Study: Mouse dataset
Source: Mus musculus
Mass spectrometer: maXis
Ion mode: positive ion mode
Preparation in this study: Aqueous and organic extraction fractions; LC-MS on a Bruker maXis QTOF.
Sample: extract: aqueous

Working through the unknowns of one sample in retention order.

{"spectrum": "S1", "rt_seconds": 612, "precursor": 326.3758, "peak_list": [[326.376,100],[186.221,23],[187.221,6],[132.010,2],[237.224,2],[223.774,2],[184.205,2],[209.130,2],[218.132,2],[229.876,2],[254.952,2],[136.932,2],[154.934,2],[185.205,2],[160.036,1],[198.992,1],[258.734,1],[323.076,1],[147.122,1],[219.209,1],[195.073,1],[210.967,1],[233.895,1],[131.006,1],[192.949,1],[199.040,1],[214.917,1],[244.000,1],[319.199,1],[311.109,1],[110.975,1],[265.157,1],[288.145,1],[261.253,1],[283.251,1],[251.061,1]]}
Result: Peaks explained: 186.221 C12H28N+, 184.205 C12H26N+. [M]+ of C22H48N; a weak lead is Didecyl-dimethylammonium, CCCCCCCCCC[N+](C)(C)CCCCCCCCCC or something close to it.
Possible structures for C22H48N [M]+ (probability): Didecyl-dimethylammonium, CCCCCCCCCC[N+](C)(C)CCCCCCCCCC 0.58; none of these 0.42

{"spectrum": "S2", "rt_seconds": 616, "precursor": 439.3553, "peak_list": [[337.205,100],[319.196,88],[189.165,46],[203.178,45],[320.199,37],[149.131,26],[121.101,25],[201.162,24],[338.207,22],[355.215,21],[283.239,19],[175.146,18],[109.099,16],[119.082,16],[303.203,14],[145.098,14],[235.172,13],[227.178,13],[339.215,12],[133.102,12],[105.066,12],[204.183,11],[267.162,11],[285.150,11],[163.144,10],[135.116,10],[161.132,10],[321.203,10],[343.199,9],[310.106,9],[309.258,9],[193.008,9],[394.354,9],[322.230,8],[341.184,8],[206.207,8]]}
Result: Main product ions: 203.178 C15H23+, 189.165 C14H21+, 149.131 C11H17+, 121.101 C9H13+. Tentative composition C30H47O2+. Much of the strong signal is not assigned to this ion.

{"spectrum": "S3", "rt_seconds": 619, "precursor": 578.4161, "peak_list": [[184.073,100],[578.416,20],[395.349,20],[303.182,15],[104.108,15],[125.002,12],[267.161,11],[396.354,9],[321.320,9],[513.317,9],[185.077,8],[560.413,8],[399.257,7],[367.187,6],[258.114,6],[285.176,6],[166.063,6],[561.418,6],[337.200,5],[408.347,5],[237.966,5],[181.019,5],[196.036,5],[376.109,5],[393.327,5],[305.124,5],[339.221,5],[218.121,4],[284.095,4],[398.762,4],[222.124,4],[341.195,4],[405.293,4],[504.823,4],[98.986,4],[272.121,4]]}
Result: Assigned ions: 395.349 C25H47O3+, 184.073 C5H15NO4P+. Probably LPC 22:1, C30H60NO7P, as [M+H]+.

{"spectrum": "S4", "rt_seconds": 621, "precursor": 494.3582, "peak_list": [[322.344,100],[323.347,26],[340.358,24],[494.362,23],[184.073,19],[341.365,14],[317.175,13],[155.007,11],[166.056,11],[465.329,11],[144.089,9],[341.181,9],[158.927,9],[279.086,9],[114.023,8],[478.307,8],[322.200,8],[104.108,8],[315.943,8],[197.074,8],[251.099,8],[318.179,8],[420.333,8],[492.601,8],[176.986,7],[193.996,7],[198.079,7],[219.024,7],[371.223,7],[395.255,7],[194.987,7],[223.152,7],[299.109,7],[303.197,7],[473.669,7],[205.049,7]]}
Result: Tentative composition C25H53NO6P+.

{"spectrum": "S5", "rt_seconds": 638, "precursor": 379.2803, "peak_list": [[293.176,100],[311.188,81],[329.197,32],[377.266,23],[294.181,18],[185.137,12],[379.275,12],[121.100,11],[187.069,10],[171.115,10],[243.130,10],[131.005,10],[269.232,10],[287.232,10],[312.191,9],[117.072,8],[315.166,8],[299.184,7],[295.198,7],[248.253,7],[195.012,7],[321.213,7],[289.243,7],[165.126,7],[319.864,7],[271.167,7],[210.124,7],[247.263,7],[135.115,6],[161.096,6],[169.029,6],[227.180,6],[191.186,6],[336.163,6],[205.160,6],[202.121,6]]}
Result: Tentative composition C23H39O4+. This scan alone may not settle the call.

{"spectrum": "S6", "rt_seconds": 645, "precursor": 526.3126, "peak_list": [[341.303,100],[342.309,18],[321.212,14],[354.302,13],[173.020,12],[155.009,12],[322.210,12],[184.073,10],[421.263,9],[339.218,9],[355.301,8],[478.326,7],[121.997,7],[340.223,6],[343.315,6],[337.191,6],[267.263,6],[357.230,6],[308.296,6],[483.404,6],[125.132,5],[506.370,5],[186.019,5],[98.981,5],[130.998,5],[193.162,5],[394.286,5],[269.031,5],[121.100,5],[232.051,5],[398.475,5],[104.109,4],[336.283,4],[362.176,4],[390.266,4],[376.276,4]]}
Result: Assigned ions: 354.302 C21H40NO3+, 341.303 C21H41O3+, 173.020 C3H10O6P+. Tentatively the lipid LPS 18:0 (C24H48NO9P, [M+H]+).

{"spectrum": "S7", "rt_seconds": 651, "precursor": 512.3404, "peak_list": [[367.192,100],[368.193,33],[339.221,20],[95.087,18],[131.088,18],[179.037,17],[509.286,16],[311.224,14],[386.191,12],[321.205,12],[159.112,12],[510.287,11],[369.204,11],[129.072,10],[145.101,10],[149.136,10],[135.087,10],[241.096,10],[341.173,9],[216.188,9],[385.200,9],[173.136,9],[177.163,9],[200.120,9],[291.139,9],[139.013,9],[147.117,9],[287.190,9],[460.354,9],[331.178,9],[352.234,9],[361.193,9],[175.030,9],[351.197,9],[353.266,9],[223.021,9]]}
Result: Tentative composition C28H50NO5S+. This scan alone may not settle the call.

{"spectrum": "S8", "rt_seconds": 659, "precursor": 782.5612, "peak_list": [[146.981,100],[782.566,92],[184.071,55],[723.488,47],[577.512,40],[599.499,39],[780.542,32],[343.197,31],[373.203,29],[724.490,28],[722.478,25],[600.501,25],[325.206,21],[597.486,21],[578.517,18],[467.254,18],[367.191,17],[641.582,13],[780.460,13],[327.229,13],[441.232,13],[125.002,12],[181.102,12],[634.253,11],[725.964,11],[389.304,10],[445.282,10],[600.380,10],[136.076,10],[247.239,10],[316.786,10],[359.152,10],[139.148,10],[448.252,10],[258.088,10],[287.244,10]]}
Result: Precursor loses C3H9N to 723.488. Fragment formulas: 723.488 C39H73NaO8P+, 146.981 C2H5NaO4P+. Tentatively the lipid PC 34:1 (C42H82NO8P, [M+Na]+).

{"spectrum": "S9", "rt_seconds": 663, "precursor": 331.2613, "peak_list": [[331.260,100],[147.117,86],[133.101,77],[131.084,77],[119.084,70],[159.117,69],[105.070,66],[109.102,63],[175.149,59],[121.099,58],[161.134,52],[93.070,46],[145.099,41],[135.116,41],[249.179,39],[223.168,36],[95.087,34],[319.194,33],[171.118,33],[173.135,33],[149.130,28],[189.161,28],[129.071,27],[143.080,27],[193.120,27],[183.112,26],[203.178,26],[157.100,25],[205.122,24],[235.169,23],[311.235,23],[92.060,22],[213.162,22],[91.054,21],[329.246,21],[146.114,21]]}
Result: The ion is C22H35O2+. This scan alone may not settle the call.

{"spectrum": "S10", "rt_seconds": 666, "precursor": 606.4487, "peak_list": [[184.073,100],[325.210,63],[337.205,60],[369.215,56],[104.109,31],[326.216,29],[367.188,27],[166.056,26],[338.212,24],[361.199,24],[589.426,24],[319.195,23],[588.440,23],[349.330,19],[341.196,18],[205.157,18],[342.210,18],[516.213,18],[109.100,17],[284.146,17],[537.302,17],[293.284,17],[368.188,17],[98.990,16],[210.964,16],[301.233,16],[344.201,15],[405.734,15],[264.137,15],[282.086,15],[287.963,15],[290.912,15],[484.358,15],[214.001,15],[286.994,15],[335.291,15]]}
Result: Precursor loses H2O to 588.440. Fragment formulas: 367.188 C16H32O7P+, 184.073 C5H15NO4P+. Ion C32H65NO7P+, likely [M+H]+ of C32H64NO7P; structure open.

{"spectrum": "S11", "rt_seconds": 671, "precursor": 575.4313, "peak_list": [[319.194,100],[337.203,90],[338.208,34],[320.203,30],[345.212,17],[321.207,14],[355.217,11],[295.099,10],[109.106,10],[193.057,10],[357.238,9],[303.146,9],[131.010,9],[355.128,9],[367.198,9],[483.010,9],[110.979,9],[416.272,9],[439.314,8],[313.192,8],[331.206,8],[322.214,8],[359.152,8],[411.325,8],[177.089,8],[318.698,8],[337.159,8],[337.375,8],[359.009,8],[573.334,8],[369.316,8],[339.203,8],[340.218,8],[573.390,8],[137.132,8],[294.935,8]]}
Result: Tentative composition C35H59O6+. This scan alone may not settle the call. Much of the strong signal is not assigned to this ion.

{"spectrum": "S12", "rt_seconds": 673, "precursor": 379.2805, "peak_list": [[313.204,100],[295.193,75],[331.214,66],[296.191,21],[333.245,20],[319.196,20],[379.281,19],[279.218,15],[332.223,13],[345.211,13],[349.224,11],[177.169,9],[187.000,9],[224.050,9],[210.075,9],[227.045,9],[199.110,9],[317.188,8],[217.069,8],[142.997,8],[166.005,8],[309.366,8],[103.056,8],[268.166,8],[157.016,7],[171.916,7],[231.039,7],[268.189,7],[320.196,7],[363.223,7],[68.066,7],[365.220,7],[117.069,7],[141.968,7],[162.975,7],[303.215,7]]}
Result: The ion is C21H40NaO4+. Another ion of the same compound would help confirm this. Much of the strong signal is not assigned to this ion.

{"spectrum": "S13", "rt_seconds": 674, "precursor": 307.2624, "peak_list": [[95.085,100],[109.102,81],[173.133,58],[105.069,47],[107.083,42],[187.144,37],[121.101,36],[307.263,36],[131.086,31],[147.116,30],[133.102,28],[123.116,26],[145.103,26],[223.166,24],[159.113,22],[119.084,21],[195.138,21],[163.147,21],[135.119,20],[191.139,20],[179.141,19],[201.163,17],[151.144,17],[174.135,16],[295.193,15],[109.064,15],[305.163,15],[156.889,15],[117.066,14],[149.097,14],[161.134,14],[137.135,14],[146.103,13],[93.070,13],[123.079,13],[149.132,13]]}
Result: The ion is C20H35O2+.

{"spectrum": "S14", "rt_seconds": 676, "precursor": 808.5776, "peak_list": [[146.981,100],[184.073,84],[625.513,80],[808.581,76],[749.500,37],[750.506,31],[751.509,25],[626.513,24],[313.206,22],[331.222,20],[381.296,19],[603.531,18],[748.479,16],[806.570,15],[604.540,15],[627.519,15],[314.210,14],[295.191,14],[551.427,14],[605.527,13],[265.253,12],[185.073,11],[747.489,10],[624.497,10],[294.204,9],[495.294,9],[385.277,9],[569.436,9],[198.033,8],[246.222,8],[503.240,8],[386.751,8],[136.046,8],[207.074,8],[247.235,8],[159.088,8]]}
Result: Assigned ions: 750.506 C40H74NNaO8P+, 331.222 C19H32NaO3+, 146.981 C2H5NaO4P+. Tentatively the lipid PC 36:2 (C44H84NO8P, [M+Na]+).

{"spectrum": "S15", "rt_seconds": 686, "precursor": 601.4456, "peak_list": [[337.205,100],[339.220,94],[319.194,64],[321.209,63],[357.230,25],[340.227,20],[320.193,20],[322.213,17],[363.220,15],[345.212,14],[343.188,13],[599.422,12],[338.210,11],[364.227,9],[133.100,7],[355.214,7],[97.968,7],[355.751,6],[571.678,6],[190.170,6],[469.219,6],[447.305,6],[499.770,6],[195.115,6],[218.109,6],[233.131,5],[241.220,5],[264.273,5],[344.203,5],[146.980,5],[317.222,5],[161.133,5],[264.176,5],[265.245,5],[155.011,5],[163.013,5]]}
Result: Low-mass fragments fit 161.133 C12H17+, 133.100 C10H13+.

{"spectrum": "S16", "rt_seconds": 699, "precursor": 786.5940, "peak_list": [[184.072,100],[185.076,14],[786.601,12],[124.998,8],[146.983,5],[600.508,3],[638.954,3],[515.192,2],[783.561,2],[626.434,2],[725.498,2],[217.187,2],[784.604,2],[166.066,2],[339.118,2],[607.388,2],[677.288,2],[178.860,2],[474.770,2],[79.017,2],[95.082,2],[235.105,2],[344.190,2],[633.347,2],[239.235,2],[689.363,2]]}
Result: Fragments: 184.072 C5H15NO4P+, 146.983 C4H4O4P+. Tentative composition C44H85NO8P+. Class: Glycerophospholipids.
